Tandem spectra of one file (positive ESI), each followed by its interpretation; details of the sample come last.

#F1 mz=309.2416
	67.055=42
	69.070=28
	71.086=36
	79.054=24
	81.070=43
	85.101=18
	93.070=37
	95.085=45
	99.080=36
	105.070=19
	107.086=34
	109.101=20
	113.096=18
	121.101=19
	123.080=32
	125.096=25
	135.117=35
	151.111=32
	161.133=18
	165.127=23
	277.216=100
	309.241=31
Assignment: Tentatively the lipid FA 18:3;O methyl ester (C19H32O3, [M+H]+). tR 5.1 min.
Fragment ions: m/z 67.055 C5H7+; m/z 69.070 C5H9+; m/z 71.086 C5H11+; m/z 79.054 C6H7+; m/z 81.070 C6H9+; m/z 85.101 C6H13+; m/z 93.070 C7H9+; m/z 95.085 C7H11+; m/z 99.080 C6H11O+; m/z 105.070 C8H9+; m/z 107.086 C8H11+; m/z 109.101 C8H13+; m/z 113.096 C7H13O+; m/z 121.101 C9H13+; m/z 123.080 C8H11O+; m/z 125.096 C8H13O+; m/z 135.117 C10H15+; m/z 151.111 C10H15O+; m/z 161.133 C12H17+; m/z 165.127 C11H17O+; m/z 277.216 C18H29O2+ (CH4O lost); m/z 309.241 C19H33O3+ (precursor)

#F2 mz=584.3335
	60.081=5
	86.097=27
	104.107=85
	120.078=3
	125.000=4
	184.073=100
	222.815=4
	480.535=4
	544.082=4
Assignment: Tentatively the lipid LPC 22:6;O (C30H50NO8P, [M+H]+). tR 5.1 min.
Fragment ions: m/z 60.081 C3H10N+; m/z 86.097 C5H12N+; m/z 104.107 C5H14NO+; m/z 125.000 C2H6O4P+; m/z 184.073 C5H15NO4P+

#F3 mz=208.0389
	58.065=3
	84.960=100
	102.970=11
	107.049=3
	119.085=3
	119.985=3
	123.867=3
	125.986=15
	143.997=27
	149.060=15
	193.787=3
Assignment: Likely inorganic or metal-containing ion. tR 5.1 min.

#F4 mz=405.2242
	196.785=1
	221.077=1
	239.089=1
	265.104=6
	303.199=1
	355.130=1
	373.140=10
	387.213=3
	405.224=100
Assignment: Tentative composition C21H34NaO6+. tR 5.1 min.

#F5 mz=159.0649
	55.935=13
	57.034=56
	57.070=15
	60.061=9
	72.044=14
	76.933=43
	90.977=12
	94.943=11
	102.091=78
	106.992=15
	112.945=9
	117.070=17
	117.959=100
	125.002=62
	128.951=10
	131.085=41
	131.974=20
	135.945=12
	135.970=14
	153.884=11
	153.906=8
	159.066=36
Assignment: Tentative composition C7H11O4+. A better scan would help confirm this. tR 5.2 min.

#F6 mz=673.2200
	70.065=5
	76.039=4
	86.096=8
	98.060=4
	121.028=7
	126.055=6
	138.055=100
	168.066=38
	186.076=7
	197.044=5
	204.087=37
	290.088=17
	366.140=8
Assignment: Ranked ion formulas (unconfirmed): C25H42N2O17P+ (100% of fragment height). Small ions: 168.066 C8H10NO3+, 138.055 C7H8NO2+, 126.055 C6H8NO2+, 86.096 C5H12N+, 70.065 C4H8N+. tR 5.2 min.

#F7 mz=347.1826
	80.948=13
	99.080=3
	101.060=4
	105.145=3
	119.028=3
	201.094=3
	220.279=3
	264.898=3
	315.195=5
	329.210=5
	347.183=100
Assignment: Tentative composition C18H28NaO5+. This ion alone may not settle the call. tR 5.2 min.

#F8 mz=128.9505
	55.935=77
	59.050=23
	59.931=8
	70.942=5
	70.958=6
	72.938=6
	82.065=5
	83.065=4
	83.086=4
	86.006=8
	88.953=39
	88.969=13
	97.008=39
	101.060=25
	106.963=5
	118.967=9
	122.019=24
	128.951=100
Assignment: Likely inorganic or metal-containing ion. tR 5.2 min.

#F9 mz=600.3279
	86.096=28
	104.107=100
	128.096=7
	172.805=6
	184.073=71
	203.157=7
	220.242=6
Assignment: The ion is C30H51NO9P+. A better scan would help confirm this. tR 5.2 min.
Fragment ions: m/z 86.096 C5H12N+; m/z 104.107 C5H14NO+; m/z 184.073 C5H15NO4P+

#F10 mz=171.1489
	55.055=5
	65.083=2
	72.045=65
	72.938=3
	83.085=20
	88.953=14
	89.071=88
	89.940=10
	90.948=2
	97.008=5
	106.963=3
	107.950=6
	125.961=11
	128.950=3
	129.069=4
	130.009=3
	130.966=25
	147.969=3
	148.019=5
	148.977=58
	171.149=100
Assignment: Tentatively 3-Cyclohexyl-1,1-dimethylurea, CN(C)C(=O)NC1CCCCC1 (C9H18N2O, [M+H]+). tR 5.2 min.
Chance of each structure for C9H18N2O [M+H]+: 3-Cyclohexyl-1,1-dimethylurea, CN(C)C(=O)NC1CCCCC1, p=59%; other, p=41%
Fragment ions: m/z 55.055 C4H7+; m/z 72.045 C3H6NO+ (C6H13N lost); m/z 83.085 C6H11+ (C3H8N2O lost); m/z 89.071 C3H9N2O+ (C6H10 lost); m/z 171.149 C9H19N2O+ (precursor)

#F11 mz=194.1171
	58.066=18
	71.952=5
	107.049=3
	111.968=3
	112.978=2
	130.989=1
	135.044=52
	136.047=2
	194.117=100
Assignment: Tentatively (4-carboxyphenyl)methyl-trimethylazanium, C[N+](C)(C)Cc1ccc(C(=O)O)cc1 (C11H16NO2, [M]+). tR 5.3 min.
Chance of each structure for C11H16NO2 [M]+: (4-carboxyphenyl)methyl-trimethylazanium, C[N+](C)(C)Cc1ccc(C(=O)O)cc1, p=57%; (3-carboxyphenyl)methyl-trimethylazanium, C[N+](C)(C)Cc1cccc(C(=O)O)c1, p=6%; other, p=37%
Fragment ions: m/z 58.066 C3H8N+; m/z 107.049 C7H7O+ (C4H9NO lost); m/z 135.044 C8H7O2+ (C3H9N lost); m/z 194.117 C11H16NO2+ (precursor)

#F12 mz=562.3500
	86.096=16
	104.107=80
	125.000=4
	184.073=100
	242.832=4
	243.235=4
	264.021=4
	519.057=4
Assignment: Probably PC 20:2, C28H52NO8P, as [M+H]+. tR 5.3 min.
Fragment ions: m/z 86.096 C5H12N+; m/z 104.107 C5H14NO+; m/z 184.073 C5H15NO4P+

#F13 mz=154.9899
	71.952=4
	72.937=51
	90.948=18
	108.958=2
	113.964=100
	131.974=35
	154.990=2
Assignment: Likely inorganic or metal-containing ion. tR 5.3 min.

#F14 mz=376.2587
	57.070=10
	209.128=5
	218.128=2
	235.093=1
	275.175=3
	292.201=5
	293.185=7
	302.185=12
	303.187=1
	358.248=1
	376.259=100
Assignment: Likely CC(C)(C)C(=O)Nc1cc(NC(=O)C(C)(C)C)cc(NC(=O)C(C)(C)C)c1 (C21H33N3O3, [M+H]+). tR 5.3 min.
Chance of each structure for C21H33N3O3 [M+H]+: CC(C)(C)C(=O)Nc1cc(NC(=O)C(C)(C)C)cc(NC(=O)C(C)(C)C)c1, p=76%; other, p=24%
Fragment ions: m/z 57.070 C4H9+ (*C(C)(C)C); m/z 209.128 C11H17N2O2+; m/z 218.128 C12H16N3O+; m/z 275.175 C16H23N2O2+ (*c1cc(NC(=O)C(C)(C)C)cc(NC(=O)C(C)(C)C)c1); m/z 292.201 C16H26N3O2+ (*Nc1cc(NC(=O)C(C)(C)C)cc(NC(=O)C(C)(C)C)c1); m/z 293.185 C16H25N2O3+ (C5H9N lost); m/z 302.185 C17H24N3O2+ (C4H10O lost); m/z 358.248 C21H32N3O2+ (H2O lost); m/z 376.259 C21H34N3O3+ (precursor)

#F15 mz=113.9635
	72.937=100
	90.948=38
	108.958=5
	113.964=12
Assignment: Reads as iron adduct ion (FeC2H4NO+). tR 5.4 min.

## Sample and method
Organism or sample type: Mus musculus
Instrument: Q Exactive
Preparation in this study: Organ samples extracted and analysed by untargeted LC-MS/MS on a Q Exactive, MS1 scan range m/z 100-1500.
Material: blood
Sex: female
Data set: ABX 3D Mouse Plates 22-28
